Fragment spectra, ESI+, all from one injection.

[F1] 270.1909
> 20 %: [253.165 [C11H25O6+]	147.102 [C7H15O3+ (piece *CCOCCOCCOC)]	133.086	103.075 [C5H11O2+ (piece *CCOCCOC)]	89.060 [C4H9O2+]	59.050 [C3H7O+]]
5–20 %: [251.148	177.113 [C8H17O4+]	110.071	86.097	84.960	84.044	72.081	70.065]
≤ 5 %: [270.188 [C11H28NO6+ (precursor)]	254.167	252.151	242.197	233.917	201.007	190.068	157.108	120.081	106.073	105.070 [C8H9+]	87.044	84.081	56.965]
Interpretation: Likely 2,5,8,11,14-Pentaoxahexadecan-16-ol, COCCOCCOCCOCCOCCO (C11H24O6, [M+NH4]+). Estimated probability 0.90. Retention 2.0 min.
Structure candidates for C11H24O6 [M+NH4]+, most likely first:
2,5,8,11,14-Pentaoxahexadecan-16-ol, COCCOCCOCCOCCOCCO, p=0.90
something else, p=0.10

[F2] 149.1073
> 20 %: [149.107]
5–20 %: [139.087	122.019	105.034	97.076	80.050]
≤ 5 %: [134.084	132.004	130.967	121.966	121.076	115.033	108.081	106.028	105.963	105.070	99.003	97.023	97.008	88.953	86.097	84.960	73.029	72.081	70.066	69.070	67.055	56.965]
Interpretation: Tentative composition C9H13N2+. Retention 2.0 min.

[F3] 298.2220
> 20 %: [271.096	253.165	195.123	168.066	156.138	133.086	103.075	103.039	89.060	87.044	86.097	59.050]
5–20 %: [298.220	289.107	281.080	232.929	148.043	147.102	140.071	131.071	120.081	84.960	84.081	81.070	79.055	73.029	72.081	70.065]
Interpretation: Losses from the precursor: C2H7N to 253.165. Fragments with one fitting formula: 89.060 C4H9O2+, 87.044 C4H7O2+, 86.097 C5H12N+, 84.081 C5H10N+, 81.070 C6H9+, 79.055 C6H7+, 73.029 C3H5O2+, 72.081 C4H10N+, 70.065 C4H8N+, 59.050 C3H7O+. No confident formula. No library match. Retention 2.0 min.

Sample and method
Sample origin: Homo sapiens
MS platform: Q Exactive
Study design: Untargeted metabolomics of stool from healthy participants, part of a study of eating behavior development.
Clinical group: healthy
Method: C18 RP-UHPLC, Q Exactive, positive mode
Extract: ethanol-water (9:1)
Material: stool
Data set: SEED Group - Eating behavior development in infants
Tags: Metabolomics
